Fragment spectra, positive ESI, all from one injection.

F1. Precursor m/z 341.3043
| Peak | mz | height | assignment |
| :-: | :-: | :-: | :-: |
| 1 | 265.250 | 100 | C18H33O+ (loss of C3H8O2) |
| 2 | 341.303 | 48 | C21H41O3+ (precursor) |
| 3 | 247.241 | 43 | C18H31+ (loss of C3H10O3) |
| 4 | 323.291 | 33 |  |
| 5 | 266.259 | 21 |  |
| 6 | 121.101 | 12 | C9H13+ |
| 7 | 109.101 | 7 | C8H13+ |
| 8 | 95.086 | 7 | C7H11+ |
| 9 | 135.116 | 7 | C10H15+ |
| 10 | 163.074 | 6 |  |
| 11 | 324.295 | 6 |  |
| 12 | 149.132 | 5 | C11H17+ (loss of C10H24O3) |
| 13 | 111.118 | 5 | C8H15+ |
| 14 | 248.244 | 5 |  |
| 15 | 265.192 | 5 |  |
| 16 | 123.117 | 4 | C9H15+ |
| 17 | 266.220 | 4 |  |
| 18 | 283.263 | 4 |  |
Likely formula C21H40O3 ([M+H]+, ion C21H41O3+). Estimated probability 0.93. Eluted at 8.0 min.

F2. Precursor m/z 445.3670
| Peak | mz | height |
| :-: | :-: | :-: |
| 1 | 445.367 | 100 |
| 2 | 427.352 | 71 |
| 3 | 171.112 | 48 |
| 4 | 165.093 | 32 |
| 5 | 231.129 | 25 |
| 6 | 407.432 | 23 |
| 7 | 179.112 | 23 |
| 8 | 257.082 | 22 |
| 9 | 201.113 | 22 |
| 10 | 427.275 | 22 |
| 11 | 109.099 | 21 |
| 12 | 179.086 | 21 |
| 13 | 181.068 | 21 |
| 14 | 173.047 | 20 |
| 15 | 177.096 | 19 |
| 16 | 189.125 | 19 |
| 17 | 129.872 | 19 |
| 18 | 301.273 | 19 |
Ion formula probably C29H49O3+. This scan alone may not settle the call. Much of the strong signal is not assigned to this ion. Eluted at 8.5 min.

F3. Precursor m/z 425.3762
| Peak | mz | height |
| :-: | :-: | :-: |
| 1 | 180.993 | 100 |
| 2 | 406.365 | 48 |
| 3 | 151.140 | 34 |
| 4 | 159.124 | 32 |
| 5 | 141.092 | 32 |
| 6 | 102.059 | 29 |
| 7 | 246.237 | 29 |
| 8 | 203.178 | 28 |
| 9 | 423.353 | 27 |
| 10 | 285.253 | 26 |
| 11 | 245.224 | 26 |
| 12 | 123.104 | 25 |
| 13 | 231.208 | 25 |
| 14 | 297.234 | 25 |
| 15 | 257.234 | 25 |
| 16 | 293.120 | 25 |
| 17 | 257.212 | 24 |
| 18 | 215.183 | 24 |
Composition C30H49O+; not identified further. This scan alone may not settle the call. Much of the strong signal is not assigned to this ion. Eluted at 8.3 min.

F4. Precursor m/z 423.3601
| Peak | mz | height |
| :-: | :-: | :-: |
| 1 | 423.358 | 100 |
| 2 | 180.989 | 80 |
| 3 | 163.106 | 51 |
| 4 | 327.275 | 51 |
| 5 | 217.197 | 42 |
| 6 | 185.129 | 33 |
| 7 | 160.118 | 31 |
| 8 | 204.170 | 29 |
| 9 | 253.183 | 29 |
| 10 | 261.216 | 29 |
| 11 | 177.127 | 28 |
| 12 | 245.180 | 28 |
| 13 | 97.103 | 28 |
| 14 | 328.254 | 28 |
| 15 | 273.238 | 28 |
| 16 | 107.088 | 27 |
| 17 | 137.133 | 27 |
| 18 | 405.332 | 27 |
Ion formula probably C30H47O+. This scan alone may not settle the call. Much of the strong signal is not assigned to this ion. Eluted at 8.4 min.

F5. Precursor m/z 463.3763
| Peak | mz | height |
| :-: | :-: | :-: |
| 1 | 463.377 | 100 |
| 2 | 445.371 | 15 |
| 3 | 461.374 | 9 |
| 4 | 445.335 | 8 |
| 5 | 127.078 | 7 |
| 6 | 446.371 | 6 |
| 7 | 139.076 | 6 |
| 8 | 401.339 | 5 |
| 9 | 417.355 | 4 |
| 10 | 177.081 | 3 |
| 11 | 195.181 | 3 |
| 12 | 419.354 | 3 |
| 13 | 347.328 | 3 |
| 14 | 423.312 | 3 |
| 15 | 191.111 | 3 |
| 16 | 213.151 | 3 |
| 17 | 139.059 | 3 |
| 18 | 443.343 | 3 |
Ion formula probably C29H51O4+. This scan alone may not settle the call. Eluted at 8.5 min.

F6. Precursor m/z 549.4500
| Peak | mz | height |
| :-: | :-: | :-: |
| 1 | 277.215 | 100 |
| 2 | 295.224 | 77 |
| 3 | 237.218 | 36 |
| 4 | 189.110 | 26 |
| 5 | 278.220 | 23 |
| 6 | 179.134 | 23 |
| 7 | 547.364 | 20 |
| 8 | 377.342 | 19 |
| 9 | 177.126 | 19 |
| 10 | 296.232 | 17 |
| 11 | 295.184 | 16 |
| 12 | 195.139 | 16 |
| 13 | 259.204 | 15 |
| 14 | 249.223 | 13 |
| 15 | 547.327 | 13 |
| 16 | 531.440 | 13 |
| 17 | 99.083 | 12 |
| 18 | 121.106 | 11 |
Losses from the precursor: H2O to 531.440. No formula scored well. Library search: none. Eluted at 8.0 min.

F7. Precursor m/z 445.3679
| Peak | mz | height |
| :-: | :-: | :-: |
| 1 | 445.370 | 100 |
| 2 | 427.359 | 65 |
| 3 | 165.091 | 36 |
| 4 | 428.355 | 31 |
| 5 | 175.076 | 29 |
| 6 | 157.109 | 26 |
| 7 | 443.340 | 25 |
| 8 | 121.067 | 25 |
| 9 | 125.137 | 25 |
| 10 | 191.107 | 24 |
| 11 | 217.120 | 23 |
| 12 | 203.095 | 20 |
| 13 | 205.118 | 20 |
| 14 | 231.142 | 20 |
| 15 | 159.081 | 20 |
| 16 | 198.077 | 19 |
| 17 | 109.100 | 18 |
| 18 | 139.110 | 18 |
Ion formula probably C29H49O3+. This scan alone may not settle the call. Eluted at 8.5 min.

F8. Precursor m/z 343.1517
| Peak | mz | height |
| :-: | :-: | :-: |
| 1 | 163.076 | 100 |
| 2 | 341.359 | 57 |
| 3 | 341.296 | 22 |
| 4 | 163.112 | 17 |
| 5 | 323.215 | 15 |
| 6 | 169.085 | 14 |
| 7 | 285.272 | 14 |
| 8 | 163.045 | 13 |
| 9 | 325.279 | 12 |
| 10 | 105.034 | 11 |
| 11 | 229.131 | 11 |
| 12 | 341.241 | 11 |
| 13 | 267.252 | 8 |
[M+H]+ of C20H22O5; best candidate, uncertain: Di(propylene glycol) dibenzoate, CC(COCC(C)OC(=O)c1ccccc1)OC(=O)c1ccccc1. Eluted at 8.5 min.

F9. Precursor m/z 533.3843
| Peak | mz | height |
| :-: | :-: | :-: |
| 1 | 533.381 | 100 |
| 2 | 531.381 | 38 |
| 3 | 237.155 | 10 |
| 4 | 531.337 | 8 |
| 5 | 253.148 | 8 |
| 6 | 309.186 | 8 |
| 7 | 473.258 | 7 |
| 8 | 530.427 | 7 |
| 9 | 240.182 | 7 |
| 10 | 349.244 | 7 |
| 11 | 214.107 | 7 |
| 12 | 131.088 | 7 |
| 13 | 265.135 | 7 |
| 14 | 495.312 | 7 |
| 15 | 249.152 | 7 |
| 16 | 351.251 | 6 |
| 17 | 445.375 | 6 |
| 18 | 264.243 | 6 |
Ion formula probably C30H54NaO6+. Another ion of the same compound would help confirm this. Eluted at 8.5 min.

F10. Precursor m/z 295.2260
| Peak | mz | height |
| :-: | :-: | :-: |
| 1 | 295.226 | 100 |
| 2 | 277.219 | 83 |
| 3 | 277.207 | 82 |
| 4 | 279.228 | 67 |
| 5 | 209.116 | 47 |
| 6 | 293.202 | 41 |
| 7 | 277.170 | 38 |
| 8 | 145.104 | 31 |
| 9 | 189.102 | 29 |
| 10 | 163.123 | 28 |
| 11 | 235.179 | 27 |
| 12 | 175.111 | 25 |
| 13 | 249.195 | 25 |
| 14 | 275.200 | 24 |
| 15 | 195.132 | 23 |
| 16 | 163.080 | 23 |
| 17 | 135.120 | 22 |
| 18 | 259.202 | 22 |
Ion formula probably C18H31O3+. Much of the strong signal is not assigned to this ion. Eluted at 8.7 min.

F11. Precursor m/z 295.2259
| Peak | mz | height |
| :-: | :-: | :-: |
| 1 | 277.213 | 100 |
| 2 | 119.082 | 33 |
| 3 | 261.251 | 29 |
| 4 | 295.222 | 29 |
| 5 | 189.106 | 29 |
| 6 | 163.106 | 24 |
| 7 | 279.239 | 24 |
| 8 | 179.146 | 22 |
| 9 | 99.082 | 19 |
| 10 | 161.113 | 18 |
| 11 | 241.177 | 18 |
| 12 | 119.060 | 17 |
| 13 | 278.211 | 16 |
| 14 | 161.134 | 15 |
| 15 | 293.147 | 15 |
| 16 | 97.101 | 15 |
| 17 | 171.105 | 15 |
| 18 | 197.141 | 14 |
Ion formula probably C18H31O3+. Much of the strong signal is not assigned to this ion. Eluted at 8.1 min.

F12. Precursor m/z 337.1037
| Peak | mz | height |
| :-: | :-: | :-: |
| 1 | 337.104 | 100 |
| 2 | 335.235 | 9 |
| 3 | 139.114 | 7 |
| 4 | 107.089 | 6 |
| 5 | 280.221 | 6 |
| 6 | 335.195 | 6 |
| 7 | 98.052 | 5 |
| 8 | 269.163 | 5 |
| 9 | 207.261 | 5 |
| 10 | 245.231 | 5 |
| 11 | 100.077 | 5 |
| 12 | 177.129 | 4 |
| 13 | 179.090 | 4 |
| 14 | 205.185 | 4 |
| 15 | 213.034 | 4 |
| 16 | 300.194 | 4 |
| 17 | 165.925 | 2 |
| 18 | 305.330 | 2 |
Ion formula probably C18H18NaO5+. Another ion of the same compound would help confirm this. Eluted at 8.3 min.

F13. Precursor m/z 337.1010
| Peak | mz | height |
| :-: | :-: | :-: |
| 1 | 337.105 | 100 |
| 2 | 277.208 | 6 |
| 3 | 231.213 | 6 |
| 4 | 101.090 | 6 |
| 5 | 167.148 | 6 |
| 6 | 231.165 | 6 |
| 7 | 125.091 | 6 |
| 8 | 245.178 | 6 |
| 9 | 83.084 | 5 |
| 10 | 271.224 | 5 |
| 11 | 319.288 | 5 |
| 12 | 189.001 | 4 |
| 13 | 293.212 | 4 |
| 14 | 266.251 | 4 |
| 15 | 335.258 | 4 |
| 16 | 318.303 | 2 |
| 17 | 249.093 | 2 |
Ion formula probably C18H18NaO5+. Another ion of the same compound would help confirm this. Eluted at 8.2 min.

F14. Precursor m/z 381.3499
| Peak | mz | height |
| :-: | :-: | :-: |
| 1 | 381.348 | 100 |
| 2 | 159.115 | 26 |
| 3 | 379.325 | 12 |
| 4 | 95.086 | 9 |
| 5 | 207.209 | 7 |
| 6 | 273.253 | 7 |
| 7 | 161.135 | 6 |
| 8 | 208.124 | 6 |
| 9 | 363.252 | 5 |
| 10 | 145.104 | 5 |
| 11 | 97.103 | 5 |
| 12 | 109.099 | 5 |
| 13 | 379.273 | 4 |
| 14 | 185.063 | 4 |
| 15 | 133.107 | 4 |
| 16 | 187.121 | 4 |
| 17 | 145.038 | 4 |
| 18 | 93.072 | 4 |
Ion formula probably C28H45+. This scan alone may not settle the call. Eluted at 8.2 min.

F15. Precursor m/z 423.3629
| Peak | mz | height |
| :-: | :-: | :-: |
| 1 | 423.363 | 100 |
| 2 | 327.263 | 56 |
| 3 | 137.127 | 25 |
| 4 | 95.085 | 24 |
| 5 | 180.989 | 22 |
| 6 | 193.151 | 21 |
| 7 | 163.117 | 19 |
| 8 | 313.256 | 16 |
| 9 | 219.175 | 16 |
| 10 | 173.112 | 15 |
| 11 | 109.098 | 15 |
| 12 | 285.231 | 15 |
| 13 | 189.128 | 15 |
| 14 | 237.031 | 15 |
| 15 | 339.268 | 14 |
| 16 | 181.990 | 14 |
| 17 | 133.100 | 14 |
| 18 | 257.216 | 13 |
Ion formula probably C30H47O+. This scan alone may not settle the call. Much of the strong signal is not assigned to this ion. Eluted at 8.4 min.

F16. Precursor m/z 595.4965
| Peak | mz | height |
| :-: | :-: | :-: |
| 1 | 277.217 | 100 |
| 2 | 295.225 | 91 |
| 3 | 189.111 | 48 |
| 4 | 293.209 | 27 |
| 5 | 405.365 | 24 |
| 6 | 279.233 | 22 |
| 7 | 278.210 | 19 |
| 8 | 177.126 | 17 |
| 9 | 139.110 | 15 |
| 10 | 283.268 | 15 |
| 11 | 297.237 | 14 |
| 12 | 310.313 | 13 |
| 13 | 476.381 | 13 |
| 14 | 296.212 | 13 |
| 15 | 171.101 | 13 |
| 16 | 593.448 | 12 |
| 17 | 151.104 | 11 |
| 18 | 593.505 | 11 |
No formula scored well. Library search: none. Eluted at 8.5 min.

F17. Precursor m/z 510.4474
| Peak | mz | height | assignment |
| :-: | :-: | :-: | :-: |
| 1 | 246.205 | 100 | C13H28NO3+ |
| 2 | 228.195 | 77 | C13H26NO2+ |
| 3 | 210.183 | 75 |  |
| 4 | 492.440 | 34 | C31H58NO3+ (loss of H2O) |
| 5 | 211.184 | 26 |  |
| 6 | 213.148 | 20 | C12H21O3+ |
| 7 | 213.122 | 15 |  |
| 8 | 508.368 | 13 |  |
| 9 | 297.280 | 11 | C19H37O2+ |
| 10 | 323.291 | 11 |  |
| 11 | 493.398 | 11 |  |
| 12 | 508.434 | 10 |  |
| 13 | 242.209 | 10 | C14H28NO2+ |
| 14 | 493.459 | 9 |  |
| 15 | 229.129 | 9 |  |
| 16 | 493.341 | 9 |  |
| 17 | 195.138 | 9 | C12H19O2+ |
| 18 | 492.352 | 8 |  |
Ion formula probably C31H60NO4+. This scan alone may not settle the call. Estimated probability 0.72. Eluted at 8.6 min.

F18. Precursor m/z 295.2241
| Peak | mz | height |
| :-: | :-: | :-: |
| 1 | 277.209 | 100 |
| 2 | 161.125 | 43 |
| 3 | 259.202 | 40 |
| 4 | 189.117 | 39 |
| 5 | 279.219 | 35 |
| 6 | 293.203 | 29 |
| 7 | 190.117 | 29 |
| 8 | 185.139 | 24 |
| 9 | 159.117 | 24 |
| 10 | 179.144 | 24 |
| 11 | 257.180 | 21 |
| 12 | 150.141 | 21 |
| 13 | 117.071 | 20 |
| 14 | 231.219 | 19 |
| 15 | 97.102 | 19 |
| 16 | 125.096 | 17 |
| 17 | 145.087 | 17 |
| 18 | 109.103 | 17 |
Composition C18H31O3+; not identified further. This scan alone may not settle the call. Much of the strong signal is not assigned to this ion. Eluted at 8.1 min.

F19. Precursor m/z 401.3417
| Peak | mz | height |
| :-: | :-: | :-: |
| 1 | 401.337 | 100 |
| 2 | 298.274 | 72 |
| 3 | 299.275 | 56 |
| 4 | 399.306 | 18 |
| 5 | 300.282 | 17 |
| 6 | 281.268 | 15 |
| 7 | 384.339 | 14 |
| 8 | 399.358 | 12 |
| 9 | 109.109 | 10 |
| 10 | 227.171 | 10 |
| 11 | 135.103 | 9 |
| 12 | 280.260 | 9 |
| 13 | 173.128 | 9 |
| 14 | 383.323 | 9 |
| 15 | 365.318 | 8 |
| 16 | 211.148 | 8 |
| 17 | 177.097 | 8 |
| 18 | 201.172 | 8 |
Composition C27H45O2+; not identified further. This scan alone may not settle the call. Eluted at 8.2 min.

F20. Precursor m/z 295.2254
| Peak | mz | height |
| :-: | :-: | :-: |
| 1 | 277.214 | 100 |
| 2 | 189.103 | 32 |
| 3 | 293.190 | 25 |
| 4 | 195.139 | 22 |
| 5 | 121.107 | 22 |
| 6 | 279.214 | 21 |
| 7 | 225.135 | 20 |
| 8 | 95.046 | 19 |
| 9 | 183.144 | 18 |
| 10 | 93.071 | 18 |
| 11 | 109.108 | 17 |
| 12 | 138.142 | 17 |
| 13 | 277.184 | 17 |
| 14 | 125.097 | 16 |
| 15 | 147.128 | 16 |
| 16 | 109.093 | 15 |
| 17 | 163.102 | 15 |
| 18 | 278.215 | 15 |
Losses from the precursor: H2O to 277.214. Small ions: 93.071 C7H9+. No formula scored well. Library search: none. Eluted at 7.9 min.

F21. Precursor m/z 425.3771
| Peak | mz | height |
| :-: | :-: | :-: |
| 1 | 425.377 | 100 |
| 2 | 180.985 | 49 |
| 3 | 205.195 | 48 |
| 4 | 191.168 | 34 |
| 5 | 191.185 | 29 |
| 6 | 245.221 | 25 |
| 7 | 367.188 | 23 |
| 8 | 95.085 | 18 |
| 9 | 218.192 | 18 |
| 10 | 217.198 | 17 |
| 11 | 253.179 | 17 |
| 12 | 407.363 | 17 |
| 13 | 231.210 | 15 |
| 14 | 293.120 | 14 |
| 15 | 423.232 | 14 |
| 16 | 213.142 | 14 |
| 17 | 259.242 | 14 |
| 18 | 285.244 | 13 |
Ion formula probably C30H49O+. Much of the strong signal is not assigned to this ion. Eluted at 8.2 min.

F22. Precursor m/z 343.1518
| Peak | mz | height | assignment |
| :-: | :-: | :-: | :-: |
| 1 | 163.077 | 100 | C10H11O2+ (*CC(C)OC(=O)c1ccccc1) |
| 2 | 105.036 | 29 |  |
| 3 | 341.264 | 28 |  |
| 4 | 283.191 | 11 |  |
| 5 | 341.356 | 11 |  |
| 6 | 341.142 | 10 |  |
| 7 | 197.053 | 9 |  |
| 8 | 325.196 | 8 |  |
| 9 | 114.907 | 5 |  |
| 10 | 315.712 | 3 |  |
Likely Di(propylene glycol) dibenzoate, CC(COCC(C)OC(=O)c1ccccc1)OC(=O)c1ccccc1 (C20H22O5, [M+H]+). Estimated probability 0.71. Eluted at 8.7 min.
Structure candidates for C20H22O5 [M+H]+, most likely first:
  Di(propylene glycol) dibenzoate, CC(COCC(C)OC(=O)c1ccccc1)OC(=O)c1ccccc1, p=71%
  other, p=29%

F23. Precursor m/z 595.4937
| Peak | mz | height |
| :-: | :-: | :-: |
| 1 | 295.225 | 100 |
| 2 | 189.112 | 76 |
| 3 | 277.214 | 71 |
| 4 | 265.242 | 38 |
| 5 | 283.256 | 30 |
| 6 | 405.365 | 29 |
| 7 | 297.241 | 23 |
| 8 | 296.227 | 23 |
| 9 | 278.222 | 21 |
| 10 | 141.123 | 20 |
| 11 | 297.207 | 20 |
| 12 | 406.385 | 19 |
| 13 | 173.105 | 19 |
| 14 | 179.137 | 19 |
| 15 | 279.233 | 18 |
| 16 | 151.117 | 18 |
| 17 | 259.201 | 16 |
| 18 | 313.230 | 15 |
No formula scored well. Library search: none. Eluted at 8.5 min.

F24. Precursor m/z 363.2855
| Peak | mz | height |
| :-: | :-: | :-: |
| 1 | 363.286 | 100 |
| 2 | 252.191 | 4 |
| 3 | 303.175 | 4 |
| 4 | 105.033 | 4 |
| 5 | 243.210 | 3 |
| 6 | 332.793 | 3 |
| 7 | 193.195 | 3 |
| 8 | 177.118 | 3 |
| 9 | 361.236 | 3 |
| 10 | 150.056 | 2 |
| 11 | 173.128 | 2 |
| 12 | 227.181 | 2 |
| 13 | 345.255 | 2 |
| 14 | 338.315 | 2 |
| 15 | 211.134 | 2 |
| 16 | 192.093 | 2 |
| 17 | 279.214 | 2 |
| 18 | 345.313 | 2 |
Ion formula probably C21H40NaO3+. Another ion of the same compound would help confirm this. Eluted at 8.0 min.

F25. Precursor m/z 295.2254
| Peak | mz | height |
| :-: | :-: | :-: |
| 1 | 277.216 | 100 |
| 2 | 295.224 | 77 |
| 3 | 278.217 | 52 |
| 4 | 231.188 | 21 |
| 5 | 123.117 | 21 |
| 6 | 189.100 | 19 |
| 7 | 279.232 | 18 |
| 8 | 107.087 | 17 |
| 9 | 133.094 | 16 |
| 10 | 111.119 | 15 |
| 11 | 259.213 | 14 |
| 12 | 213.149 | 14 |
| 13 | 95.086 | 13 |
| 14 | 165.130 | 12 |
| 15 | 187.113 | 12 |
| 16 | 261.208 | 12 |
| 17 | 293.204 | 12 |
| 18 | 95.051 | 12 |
Ion formula probably C18H31O3+. Eluted at 8.0 min.

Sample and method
Sample origin: Homo sapiens
Mass spectrometer: maXis
Extract: 80% methanol
Clinical group: deceased
Treatment: decomposition of donor body outdoors
Material: skin swab
Method: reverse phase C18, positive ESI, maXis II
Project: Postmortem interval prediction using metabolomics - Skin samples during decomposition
